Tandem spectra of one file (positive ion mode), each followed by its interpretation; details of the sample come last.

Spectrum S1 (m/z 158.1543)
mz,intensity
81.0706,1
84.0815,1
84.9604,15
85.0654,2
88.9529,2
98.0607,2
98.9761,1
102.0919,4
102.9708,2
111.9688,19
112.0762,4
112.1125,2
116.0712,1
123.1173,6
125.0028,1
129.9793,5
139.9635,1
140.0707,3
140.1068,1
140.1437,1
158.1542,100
Tentative composition C9H20NO+. This spectrum alone may not be enough to confirm it. Eluted at 25 s.

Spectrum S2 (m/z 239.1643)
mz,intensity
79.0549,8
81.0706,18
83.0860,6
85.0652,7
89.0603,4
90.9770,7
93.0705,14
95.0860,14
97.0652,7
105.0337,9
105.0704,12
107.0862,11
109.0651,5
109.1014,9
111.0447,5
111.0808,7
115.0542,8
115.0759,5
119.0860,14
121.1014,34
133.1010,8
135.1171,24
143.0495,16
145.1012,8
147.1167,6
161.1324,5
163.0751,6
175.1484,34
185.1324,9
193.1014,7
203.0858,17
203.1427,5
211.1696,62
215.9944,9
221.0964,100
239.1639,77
Composition C14H23O3+; not identified further. (p = 0.99). Eluted at 386 s.

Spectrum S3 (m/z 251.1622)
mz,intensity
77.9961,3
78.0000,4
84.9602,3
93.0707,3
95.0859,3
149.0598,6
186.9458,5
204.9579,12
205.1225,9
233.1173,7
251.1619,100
Composition C13H24NaO3+; not identified further. Another ion of the same compound would help confirm this. Eluted at 454 s.

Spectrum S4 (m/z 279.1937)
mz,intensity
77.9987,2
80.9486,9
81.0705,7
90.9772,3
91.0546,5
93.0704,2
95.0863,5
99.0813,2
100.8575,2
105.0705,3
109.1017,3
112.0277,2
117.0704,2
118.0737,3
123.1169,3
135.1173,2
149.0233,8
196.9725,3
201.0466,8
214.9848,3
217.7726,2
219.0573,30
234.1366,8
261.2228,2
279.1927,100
Mass differences fit C2H7N to 234.1366. Small ions: 123.1169 C9H15+, 109.1017 C8H13+, 95.0863 C7H11+, 81.0705 C6H9+. Eluted at 484 s.

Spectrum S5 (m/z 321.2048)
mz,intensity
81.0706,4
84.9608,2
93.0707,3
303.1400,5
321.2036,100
Tentative composition C17H30NaO4+. May be an in-source fragment. Eluted at 540 s.

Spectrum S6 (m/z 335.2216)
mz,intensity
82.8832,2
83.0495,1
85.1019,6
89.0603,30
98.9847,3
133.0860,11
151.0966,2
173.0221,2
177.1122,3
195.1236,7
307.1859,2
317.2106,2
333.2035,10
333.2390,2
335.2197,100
Small ions: 151.0966 C6H15O4+, 133.0860 C6H13O3+, 89.0603 C4H9O2+, 85.1019 C6H13+. Commonly read as 133.0860 (polyethylene glycol unit), 89.0603 (polyethylene glycol unit), though other structures fit. Eluted at 555 s.

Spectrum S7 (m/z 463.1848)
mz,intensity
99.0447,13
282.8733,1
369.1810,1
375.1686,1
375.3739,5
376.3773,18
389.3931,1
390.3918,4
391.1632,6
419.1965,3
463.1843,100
Mass differences fit CO2 to 419.1965. Small ions: 99.0447 C5H7O2+. Eluted at 559 s.

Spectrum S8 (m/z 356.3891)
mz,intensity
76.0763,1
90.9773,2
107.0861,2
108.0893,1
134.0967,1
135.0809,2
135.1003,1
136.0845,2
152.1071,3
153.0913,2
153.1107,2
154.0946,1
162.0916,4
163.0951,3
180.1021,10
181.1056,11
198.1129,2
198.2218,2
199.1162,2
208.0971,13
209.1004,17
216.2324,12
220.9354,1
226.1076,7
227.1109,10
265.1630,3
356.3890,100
Composition C23H50NO+; not identified further. A better scan would help confirm this. Eluted at 582 s.

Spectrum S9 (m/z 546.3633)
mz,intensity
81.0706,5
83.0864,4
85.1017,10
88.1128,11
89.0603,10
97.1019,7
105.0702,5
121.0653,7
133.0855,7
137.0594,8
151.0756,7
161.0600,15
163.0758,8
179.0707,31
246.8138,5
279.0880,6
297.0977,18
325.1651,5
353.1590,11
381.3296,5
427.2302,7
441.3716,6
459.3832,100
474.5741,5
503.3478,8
Small ions: 121.0653 C8H9O+, 97.1019 C7H13+, 89.0603 C4H9O2+, 88.1128 C5H14N+, 85.1017 C6H13+. Eluted at 587 s.

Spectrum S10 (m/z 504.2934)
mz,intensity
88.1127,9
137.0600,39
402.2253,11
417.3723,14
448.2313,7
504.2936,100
Tentative composition C26H43NNaO7+. (p = 0.79). Eluted at 605 s.

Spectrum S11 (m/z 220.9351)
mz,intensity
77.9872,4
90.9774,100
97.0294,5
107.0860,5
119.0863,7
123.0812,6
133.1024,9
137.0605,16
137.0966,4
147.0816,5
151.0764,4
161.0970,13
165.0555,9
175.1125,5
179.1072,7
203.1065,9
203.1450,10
Unknown. Eluted at 900 s.

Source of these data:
Sample origin: Mus musculus
Instrument: Q Exactive
Study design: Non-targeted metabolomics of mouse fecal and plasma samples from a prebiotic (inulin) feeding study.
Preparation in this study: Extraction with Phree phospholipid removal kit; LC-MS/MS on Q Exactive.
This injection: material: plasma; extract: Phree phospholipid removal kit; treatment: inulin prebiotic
Dataset: Plasma and Fecal Samples
